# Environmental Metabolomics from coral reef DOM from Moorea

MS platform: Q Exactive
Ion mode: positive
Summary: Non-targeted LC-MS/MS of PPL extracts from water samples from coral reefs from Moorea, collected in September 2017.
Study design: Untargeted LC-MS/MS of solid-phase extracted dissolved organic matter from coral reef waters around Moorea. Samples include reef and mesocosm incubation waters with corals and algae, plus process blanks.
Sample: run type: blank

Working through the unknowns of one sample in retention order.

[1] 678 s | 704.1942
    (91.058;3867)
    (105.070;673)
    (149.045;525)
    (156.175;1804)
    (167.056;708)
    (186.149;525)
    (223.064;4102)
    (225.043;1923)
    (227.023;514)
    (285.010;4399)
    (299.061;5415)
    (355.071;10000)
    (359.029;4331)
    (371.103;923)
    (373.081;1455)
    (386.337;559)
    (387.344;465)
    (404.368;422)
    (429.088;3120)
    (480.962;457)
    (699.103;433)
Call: Likely siloxane background ion.

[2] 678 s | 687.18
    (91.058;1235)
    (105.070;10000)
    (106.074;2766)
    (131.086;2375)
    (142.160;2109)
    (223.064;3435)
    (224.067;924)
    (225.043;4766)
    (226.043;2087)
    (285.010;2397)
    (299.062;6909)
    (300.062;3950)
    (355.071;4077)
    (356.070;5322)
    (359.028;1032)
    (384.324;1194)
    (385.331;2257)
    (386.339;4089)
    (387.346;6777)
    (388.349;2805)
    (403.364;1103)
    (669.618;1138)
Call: Unknown.

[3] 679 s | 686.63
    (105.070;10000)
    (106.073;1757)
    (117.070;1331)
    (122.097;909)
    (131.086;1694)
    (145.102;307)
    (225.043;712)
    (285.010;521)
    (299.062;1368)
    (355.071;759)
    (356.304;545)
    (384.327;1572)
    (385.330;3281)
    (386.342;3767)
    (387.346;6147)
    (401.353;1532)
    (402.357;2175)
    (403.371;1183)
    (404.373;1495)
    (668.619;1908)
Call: C44H81N2O3+; most likely C44H80N2O3 as [M+H]+. No structure assigned. What was isolated is the M+1 isotope of that ion.

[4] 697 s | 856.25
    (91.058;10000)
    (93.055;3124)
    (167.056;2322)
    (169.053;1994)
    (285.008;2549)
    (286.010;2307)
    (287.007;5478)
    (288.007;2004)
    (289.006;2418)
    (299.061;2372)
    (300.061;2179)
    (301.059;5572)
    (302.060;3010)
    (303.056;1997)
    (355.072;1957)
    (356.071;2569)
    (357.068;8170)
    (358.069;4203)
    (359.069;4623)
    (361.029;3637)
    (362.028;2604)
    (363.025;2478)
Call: No annotation.

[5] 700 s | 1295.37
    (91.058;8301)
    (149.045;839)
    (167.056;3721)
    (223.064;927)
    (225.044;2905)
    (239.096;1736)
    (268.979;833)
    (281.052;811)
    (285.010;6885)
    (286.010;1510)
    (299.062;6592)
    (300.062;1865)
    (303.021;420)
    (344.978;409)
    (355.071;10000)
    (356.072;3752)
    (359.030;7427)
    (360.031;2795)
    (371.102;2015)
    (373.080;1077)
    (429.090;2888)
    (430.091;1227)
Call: Likely siloxane background ion.

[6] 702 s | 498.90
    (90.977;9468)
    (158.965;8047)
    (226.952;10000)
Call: Reads as salt cluster ion (C7H3O10F6Na6+).

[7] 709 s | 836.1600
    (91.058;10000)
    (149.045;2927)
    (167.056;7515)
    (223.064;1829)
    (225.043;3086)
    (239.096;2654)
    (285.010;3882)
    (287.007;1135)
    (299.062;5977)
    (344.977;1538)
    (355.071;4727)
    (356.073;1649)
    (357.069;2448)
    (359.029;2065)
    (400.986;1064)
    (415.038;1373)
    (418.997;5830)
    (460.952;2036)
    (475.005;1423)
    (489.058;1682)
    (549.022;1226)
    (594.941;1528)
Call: Likely siloxane background ion.

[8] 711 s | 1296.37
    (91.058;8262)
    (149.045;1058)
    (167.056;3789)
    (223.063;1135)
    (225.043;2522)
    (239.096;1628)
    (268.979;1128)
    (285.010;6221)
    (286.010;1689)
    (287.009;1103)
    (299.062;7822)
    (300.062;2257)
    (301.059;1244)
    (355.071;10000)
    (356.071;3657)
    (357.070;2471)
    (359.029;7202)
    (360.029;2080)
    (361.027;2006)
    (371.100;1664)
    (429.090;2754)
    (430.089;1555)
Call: Likely siloxane background ion.
